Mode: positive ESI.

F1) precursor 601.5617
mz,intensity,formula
240.2318,100,C15H30NO+
241.2351,18,
301.2845,44,C17H37N2O2+
302.2878,9,
What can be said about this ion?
Tentative composition C34H73N4O4+. Elutes at 265 s.
Possible structures for C17H36N2O2 [2M+H]+ (probability): lauramidopropyl dimethylamine oxide, CCCCCCCCCCCC(=O)NCCC[N+](C)(C)[O-] 0.30 | other 0.70

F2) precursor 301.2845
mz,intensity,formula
183.1742,2,
240.2319,100,C15H30NO+
241.2352,20,
242.2384,1,
301.2846,11,C17H37N2O2+ (precursor)
What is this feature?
Likely lauramidopropyl dimethylamine oxide, CCCCCCCCCCCC(=O)NCCC[N+](C)(C)[O-] or a close isomer (C17H36N2O2, [M+H]+). Class: Fatty Acyls. Elutes at 265 s.
Possible structures for C17H36N2O2 [M+H]+ (probability): lauramidopropyl dimethylamine oxide, CCCCCCCCCCCC(=O)NCCC[N+](C)(C)[O-] 0.76 | other 0.24

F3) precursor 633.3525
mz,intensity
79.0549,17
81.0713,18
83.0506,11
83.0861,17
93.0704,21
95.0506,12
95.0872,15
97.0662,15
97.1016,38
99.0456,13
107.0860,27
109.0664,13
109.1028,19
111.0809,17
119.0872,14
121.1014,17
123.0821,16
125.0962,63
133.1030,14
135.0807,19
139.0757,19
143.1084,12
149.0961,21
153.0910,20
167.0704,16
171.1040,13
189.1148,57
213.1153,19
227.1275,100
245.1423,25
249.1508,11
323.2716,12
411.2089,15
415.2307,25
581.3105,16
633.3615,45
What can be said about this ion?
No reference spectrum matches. Formula candidates: C37H49N2O7+ (87% of fragment height). Low-mass fragments fit 149.0961 C10H13O+, 121.1014 C9H13+, 111.0809 C7H11O+, 107.0860 C8H11+, 97.1016 C7H13+, 93.0704 C7H9+, 83.0861 C6H11+, 79.0549 C6H7+. Elutes at 267 s.

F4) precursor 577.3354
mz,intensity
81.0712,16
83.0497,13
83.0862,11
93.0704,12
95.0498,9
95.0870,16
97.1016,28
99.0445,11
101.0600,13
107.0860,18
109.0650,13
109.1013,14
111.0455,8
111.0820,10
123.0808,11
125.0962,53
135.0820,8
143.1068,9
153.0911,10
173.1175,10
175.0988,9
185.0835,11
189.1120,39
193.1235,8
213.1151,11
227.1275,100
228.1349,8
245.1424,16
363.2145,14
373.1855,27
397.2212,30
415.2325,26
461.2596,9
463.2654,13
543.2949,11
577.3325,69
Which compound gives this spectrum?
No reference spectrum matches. Formula candidates: C30H50NaO9+ (83% of fragment height). Low-mass fragments fit 173.1175 C9H17O3+, 143.1068 C8H15O2+, 109.1013 C8H13+, 109.0650 C7H9O+, 107.0860 C8H11+, 101.0600 C5H9O2+, 99.0445 C5H7O2+, 97.1016 C7H13+, 95.0498 C6H7O+, 93.0704 C7H9+, 83.0862 C6H11+, 83.0497 C5H7O+. Elutes at 269 s.

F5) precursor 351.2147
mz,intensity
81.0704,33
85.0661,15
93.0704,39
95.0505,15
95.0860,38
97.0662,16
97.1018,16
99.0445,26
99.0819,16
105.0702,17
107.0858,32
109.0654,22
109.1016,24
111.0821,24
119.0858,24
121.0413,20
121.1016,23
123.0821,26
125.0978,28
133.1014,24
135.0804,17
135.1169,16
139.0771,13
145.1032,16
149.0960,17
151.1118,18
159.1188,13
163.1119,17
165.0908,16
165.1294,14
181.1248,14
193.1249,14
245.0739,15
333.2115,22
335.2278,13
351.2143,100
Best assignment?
Tentative composition C18H32NaO5+. Elutes at 269 s.

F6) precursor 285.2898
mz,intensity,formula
79.0546,1,
81.0704,4,
83.0494,1,
83.0861,4,
86.0970,2,
93.0703,4,
95.0494,1,
95.0859,6,C7H11+
97.0651,1,
97.1016,3,
99.0810,2,
105.0701,2,
107.0859,4,
109.0649,1,
109.1014,4,
111.0808,3,
119.0854,1,
121.1012,2,
123.0804,1,
123.1169,2,
125.0961,2,
127.0752,1,
127.1117,1,
133.1010,1,
147.1170,1,
149.0959,1,
159.1168,1,
183.1739,3,
217.0749,2,
240.2319,100,C15H30NO+
241.2352,20,
242.2384,1,
245.0706,2,
251.2016,1,
253.0859,2,
285.2896,58,C17H37N2O+ (precursor)
What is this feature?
Likely N-[3-(Dimethylamino)propyl]dodecanamide, CCCCCCCCCCCC(=O)NCCCN(C)C or a close isomer (C17H36N2O, [M+H]+). Class: Fatty Acyls. Elutes at 270 s.
Possible structures for C17H36N2O [M+H]+ (probability): N-[3-(Dimethylamino)propyl]dodecanamide, CCCCCCCCCCCC(=O)NCCCN(C)C 0.87 | other 0.13

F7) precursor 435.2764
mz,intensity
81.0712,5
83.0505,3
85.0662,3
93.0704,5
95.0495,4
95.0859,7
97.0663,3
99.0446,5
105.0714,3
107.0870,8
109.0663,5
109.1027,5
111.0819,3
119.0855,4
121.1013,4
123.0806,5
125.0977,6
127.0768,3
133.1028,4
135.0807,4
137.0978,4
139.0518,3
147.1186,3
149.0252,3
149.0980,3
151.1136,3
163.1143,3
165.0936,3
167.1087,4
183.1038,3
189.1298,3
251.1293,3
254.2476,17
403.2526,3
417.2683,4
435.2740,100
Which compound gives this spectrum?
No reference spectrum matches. No confident formula. Low-mass fragments fit 121.1013 C9H13+, 119.0855 C9H11+, 99.0446 C5H7O2+, 95.0859 C7H11+, 95.0495 C6H7O+, 93.0704 C7H9+. Elutes at 271 s.

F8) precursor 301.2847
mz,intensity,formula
183.1742,2,
240.2319,100,C15H30NO+
241.2351,21,
242.2381,1,
301.2845,13,C17H37N2O2+ (precursor)
Best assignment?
Likely lauramidopropyl dimethylamine oxide, CCCCCCCCCCCC(=O)NCCC[N+](C)(C)[O-] or a close isomer (C17H36N2O2, [M+H]+). Class: Fatty Acyls. Elutes at 271 s.
Possible structures for C17H36N2O2 [M+H]+ (probability): lauramidopropyl dimethylamine oxide, CCCCCCCCCCCC(=O)NCCC[N+](C)(C)[O-] 0.76 | other 0.24

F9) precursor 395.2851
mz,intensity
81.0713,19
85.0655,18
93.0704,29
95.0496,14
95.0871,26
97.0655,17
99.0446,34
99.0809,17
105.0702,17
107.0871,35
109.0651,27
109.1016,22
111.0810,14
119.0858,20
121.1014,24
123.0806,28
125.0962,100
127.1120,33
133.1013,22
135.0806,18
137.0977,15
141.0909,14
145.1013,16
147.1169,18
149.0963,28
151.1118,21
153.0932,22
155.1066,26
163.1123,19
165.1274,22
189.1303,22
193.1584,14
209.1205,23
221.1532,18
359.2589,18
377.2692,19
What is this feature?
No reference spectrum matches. No confident formula. Low-mass fragments fit 165.1274 C11H17O+, 163.1123 C11H15O+, 155.1066 C9H15O2+, 151.1118 C10H15O+, 149.0963 C10H13O+, 147.1169 C11H15+, 145.1013 C11H13+, 133.1013 C10H13+, 127.1120 C8H15O+, 121.1014 C9H13+, 119.0858 C9H11+, 111.0810 C7H11O+, 109.1016 C8H13+, 109.0651 C7H9O+, 105.0702 C8H9+, 99.0809 C6H11O+, 99.0446 C5H7O2+, 97.0655 C6H9O+, 95.0496 C6H7O+, 93.0704 C7H9+, 85.0655 C5H9O+. Elutes at 273 s.

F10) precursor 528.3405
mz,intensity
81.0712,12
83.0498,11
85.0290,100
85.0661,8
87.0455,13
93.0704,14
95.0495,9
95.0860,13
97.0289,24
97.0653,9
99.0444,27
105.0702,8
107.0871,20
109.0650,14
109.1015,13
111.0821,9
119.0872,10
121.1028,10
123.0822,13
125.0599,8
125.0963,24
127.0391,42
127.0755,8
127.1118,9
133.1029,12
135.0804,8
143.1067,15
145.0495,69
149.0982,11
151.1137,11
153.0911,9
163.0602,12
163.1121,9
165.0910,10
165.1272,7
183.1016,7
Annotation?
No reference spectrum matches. No confident formula. Low-mass fragments fit 163.1121 C11H15O+, 143.1067 C8H15O2+, 127.1118 C8H15O+, 127.0755 C7H11O2+, 127.0391 C6H7O3+, 125.0599 C7H9O2+, 109.1015 C8H13+, 109.0650 C7H9O+, 105.0702 C8H9+, 99.0444 C5H7O2+, 97.0653 C6H9O+, 97.0289 C5H5O2+, 95.0860 C7H11+, 95.0495 C6H7O+, 93.0704 C7H9+, 85.0290 C4H5O2+, 83.0498 C5H7O+. Elutes at 273 s.

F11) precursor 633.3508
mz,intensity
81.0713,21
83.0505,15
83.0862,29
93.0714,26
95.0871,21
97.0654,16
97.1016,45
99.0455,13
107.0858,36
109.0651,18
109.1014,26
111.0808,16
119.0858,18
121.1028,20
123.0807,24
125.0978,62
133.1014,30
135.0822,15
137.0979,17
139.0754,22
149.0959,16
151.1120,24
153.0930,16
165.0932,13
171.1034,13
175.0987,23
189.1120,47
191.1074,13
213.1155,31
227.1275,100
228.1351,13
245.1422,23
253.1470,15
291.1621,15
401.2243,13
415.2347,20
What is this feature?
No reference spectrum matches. No confident formula. Low-mass fragments fit 151.1120 C10H15O+, 133.1014 C10H13+, 119.0858 C9H11+, 111.0808 C7H11O+, 109.1014 C8H13+, 109.0651 C7H9O+, 107.0858 C8H11+, 97.1016 C7H13+, 97.0654 C6H9O+, 83.0862 C6H11+. Elutes at 275 s.

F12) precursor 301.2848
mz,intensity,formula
95.0859,1,
109.1016,1,
183.1743,2,
240.2319,100,C15H30NO+
241.2352,20,
242.2383,1,
301.2845,12,C17H37N2O2+ (precursor)
Identity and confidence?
Likely lauramidopropyl dimethylamine oxide, CCCCCCCCCCCC(=O)NCCC[N+](C)(C)[O-] or a close isomer (C17H36N2O2, [M+H]+). Class: Fatty Acyls. Elutes at 277 s.
Possible structures for C17H36N2O2 [M+H]+ (probability): lauramidopropyl dimethylamine oxide, CCCCCCCCCCCC(=O)NCCC[N+](C)(C)[O-] 0.76 | other 0.24

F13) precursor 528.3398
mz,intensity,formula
81.0712,11,
83.0497,9,C5H7O+
85.0289,100,C4H5O2+
85.0662,11,
93.0703,13,C7H9+
95.0496,13,C6H7O+
95.0860,14,C7H11+
97.0288,22,C5H5O2+
97.1017,11,C7H13+
99.0444,26,C5H7O2+
105.0715,8,
107.0858,20,C8H11+
109.0300,9,
109.0652,13,C7H9O+
109.1015,12,C8H13+
119.0856,9,C9H11+
121.1014,11,C9H13+
123.0807,11,
125.0962,21,
127.0406,43,
127.1135,8,
133.1028,12,
135.0820,9,
137.0960,8,C9H13O+
143.1066,8,C8H15O2+
145.0494,71,C6H9O4+
147.1167,8,C11H15+
149.0962,11,C10H13O+
151.1116,9,C10H15O+
163.0600,15,C6H11O5+
163.1140,8,
165.0908,7,C10H13O2+
171.1376,15,C10H19O2+
183.1015,8,C10H15O3+
447.3455,8,
528.3408,10,C24H50NO11+ (precursor)
What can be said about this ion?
Tentative composition C24H50NO11+. This scan alone may not settle the call. Elutes at 279 s.

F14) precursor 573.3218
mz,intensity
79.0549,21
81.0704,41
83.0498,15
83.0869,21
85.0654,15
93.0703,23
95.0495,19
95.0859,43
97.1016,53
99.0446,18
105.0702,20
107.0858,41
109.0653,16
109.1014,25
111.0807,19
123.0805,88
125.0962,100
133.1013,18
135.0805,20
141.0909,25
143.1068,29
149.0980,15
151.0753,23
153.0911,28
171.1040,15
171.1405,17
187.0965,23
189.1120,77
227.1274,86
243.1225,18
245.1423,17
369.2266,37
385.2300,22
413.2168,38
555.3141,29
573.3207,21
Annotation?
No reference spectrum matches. Formula candidates: C24H49N2O13+ (92% of fragment height). Low-mass fragments fit 143.1068 C8H15O2+, 133.1013 C10H13+, 111.0807 C7H11O+, 109.1014 C8H13+, 109.0653 C7H9O+, 107.0858 C8H11+, 105.0702 C8H9+, 99.0446 C5H7O2+, 97.1016 C7H13+, 95.0859 C7H11+, 95.0495 C6H7O+, 93.0703 C7H9+, 85.0654 C5H9O+, 83.0498 C5H7O+, 81.0704 C6H9+, 79.0549 C6H7+. Elutes at 281 s.

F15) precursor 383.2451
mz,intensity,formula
79.0556,5,
81.0705,18,C6H9+
83.0862,12,C6H11+
85.0662,6,
91.0547,8,C7H7+
93.0703,11,C7H9+
95.0508,5,
95.0859,18,C7H11+
97.0663,7,
97.1024,5,
99.0455,12,
99.0818,6,
105.0715,6,
107.0859,7,C8H11+
109.1014,100,C8H13+
110.1060,10,
111.0819,11,
119.0871,14,
121.0666,4,
121.1014,8,C9H13+
123.0805,8,
125.0977,13,
133.1030,7,
137.0963,8,C9H13O+
139.0771,7,
145.1026,4,
147.1187,5,
149.0979,5,
153.0933,5,
155.1068,15,C9H15O2+
163.1136,5,
167.1084,5,
173.1172,26,C9H17O3+
189.1146,5,
193.1254,5,
383.2432,42,C21H35O6+ (precursor)
Annotation?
Tentative composition C21H35O6+. Elutes at 281 s.

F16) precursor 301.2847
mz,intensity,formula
81.0704,1,
95.0859,2,
109.1015,1,
183.1740,2,
240.2319,100,C15H30NO+
241.2352,21,
242.2380,1,
301.2845,12,C17H37N2O2+ (precursor)
Annotation?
Likely lauramidopropyl dimethylamine oxide, CCCCCCCCCCCC(=O)NCCC[N+](C)(C)[O-] or a close isomer (C17H36N2O2, [M+H]+). Class: Fatty Acyls. Elutes at 283 s.
Possible structures for C17H36N2O2 [M+H]+ (probability): lauramidopropyl dimethylamine oxide, CCCCCCCCCCCC(=O)NCCC[N+](C)(C)[O-] 0.76 | other 0.24

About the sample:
Listed for the study as a whole: Homo sapiens, environmental samples
Mass spectrometer: Orbitrap (Q-Exactive)
Preparation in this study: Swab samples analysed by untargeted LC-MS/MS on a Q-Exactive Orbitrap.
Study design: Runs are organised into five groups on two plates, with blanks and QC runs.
Sample: material: swab
Repository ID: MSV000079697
